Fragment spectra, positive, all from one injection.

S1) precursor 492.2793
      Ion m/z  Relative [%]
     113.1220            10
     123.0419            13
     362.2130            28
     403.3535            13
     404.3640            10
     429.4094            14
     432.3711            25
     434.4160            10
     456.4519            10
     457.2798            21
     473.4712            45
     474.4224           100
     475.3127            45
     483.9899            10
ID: The ion is C23H42NO10+. A better scan would help confirm this. Much of the strong signal is not assigned to this ion. RT = 436 s

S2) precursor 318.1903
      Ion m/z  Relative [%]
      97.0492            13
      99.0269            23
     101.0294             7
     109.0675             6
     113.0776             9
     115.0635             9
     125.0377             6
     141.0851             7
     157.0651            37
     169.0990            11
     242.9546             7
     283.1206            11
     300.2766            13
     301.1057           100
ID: The ion is C15H28NO6+. A better scan would help confirm this. Much of the strong signal is not assigned to this ion. RT = 448 s

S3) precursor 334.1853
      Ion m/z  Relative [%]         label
      97.0643           100      C6H9O+
      99.0434            64     C5H7O2+
     101.0593            63     C5H9O2+
     109.0645            27      C7H9O+
     111.0440            27     C6H7O2+
     113.0597            54     C6H9O2+
     115.0752            74    C6H11O2+
     123.0805            35     C8H11O+
     125.0593            28     C7H9O2+
     131.0710            59
     137.0960            36     C9H13O+
     169.0860            47    C9H13O3+
     215.1279            53   C11H19O4+
     241.2691            35
ID: The ion is C15H28NO7+. A better scan would help confirm this. (p = 0.92). RT = 446 s

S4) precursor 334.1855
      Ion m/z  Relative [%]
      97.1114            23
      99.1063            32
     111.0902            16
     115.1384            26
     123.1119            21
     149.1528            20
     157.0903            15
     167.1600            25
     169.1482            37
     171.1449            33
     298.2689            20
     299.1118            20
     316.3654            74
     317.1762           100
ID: The ion is C15H28NO7+. A better scan would help confirm this. Much of the strong signal is not assigned to this ion. RT = 439 s

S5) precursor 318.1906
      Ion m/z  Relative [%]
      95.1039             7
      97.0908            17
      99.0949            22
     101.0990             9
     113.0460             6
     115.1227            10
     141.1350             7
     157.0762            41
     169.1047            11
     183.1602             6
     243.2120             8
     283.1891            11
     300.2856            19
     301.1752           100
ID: The ion is C15H28NO6+. A better scan would help confirm this. Much of the strong signal is not assigned to this ion. RT = 439 s

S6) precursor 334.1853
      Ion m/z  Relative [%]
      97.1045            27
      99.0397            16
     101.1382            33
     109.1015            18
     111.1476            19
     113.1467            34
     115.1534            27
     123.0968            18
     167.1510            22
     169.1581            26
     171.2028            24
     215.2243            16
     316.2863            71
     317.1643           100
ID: The ion is C15H28NO7+. A better scan would help confirm this. Much of the strong signal is not assigned to this ion. RT = 447 s

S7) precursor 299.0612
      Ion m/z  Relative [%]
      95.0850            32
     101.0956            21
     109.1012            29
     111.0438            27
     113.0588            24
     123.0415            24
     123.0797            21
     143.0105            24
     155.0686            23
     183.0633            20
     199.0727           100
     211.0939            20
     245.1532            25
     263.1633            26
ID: Small ions: 95.0850 C7H11+. RT = 455 s

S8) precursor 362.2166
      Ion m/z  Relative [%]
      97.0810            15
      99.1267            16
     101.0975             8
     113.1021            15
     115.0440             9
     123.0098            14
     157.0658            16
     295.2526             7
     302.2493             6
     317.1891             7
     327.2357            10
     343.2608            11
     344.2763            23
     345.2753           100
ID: The ion is C17H32NO7+. A better scan would help confirm this. Much of the strong signal is not assigned to this ion. RT = 438 s

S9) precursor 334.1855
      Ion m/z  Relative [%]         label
      95.0850            33      C7H11+
      97.0643            96      C6H9O+
      99.0436           100     C5H7O2+
     101.0597            53     C5H9O2+
     109.0646            44      C7H9O+
     111.0803            31     C7H11O+
     113.0594            55     C6H9O2+
     115.0751            61    C6H11O2+
     123.1166            34      C9H15+
     131.0699            56    C6H11O3+
     169.0860            64    C9H13O3+
     215.1275            38   C11H19O4+
     241.2729            54
     316.2243            42
ID: Ion C15H28NO7+, likely [M+NH4]+ of C15H24O7; structure open. A better scan would help confirm this. (p = 0.74). RT = 438 s

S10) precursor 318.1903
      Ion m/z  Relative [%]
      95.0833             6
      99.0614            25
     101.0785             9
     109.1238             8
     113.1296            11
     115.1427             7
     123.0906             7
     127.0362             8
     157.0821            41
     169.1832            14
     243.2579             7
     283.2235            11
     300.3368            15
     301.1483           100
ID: The ion is C15H28NO6+. A better scan would help confirm this. Much of the strong signal is not assigned to this ion. RT = 460 s

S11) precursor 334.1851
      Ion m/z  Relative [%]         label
      97.0644           100      C6H9O+
      99.0436            66     C5H7O2+
     101.0594            50     C5H9O2+
     109.0650            36      C7H9O+
     111.0793            21     C7H11O+
     113.0591            52     C6H9O2+
     115.0751            45    C6H11O2+
     123.0807            35     C8H11O+
     131.0696            42    C6H11O3+
     139.0746            20    C8H11O2+
     157.0860            30    C8H13O3+
     169.0852            51    C9H13O3+
     215.1267            42   C11H19O4+
     241.2733            32
ID: Best ion formula, uncertain: C15H28NO7+. A better scan would help confirm this. (p = 0.69). RT = 458 s

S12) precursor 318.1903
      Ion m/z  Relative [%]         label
      95.0852             7      C7H11+
      97.0644            43      C6H9O+
      99.0436           100     C5H7O2+
     101.0594            16     C5H9O2+
     109.0645             6      C7H9O+
     111.0435             6     C6H7O2+
     111.0802             6     C7H11O+
     113.0594            11     C6H9O2+
     115.0750            41    C6H11O2+
     123.0801             6     C8H11O+
     141.0908             8    C8H13O2+
     143.0703             4    C7H11O3+
     157.0856            44    C8H13O3+
     169.0855             5    C9H13O3+
ID: Ion C15H28NO6+, likely [M+NH4]+ of C15H24O6; structure open. (p = 0.88). RT = 459 s.
Candidates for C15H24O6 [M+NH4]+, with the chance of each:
CC=COC1C(C2COC(C)(C)O2)OC2OC(C)(C)OC21 0.11
other 0.89

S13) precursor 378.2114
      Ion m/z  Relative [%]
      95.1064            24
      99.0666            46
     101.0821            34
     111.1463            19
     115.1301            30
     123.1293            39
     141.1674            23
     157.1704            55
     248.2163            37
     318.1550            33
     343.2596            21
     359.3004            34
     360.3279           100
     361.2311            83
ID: Small ions: 101.0821 C3H9N4+, 99.0666 C3H7N4+. RT = 437 s

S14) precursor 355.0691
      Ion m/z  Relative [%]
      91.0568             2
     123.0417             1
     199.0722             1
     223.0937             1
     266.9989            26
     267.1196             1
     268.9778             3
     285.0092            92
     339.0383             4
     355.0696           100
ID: Likely siloxane background ion. (p = 0.95). RT = 450 s

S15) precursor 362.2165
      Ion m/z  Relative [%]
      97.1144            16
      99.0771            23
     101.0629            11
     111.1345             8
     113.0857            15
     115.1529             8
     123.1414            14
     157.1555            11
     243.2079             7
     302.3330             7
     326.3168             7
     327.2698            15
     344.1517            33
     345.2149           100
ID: The ion is C17H32NO7+. A better scan would help confirm this. RT = 458 s

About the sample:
Mass spectrometer: LTQ Velos ETD
Method: LC-MS/MS lipidomics positive mode
Run type: blank
Project: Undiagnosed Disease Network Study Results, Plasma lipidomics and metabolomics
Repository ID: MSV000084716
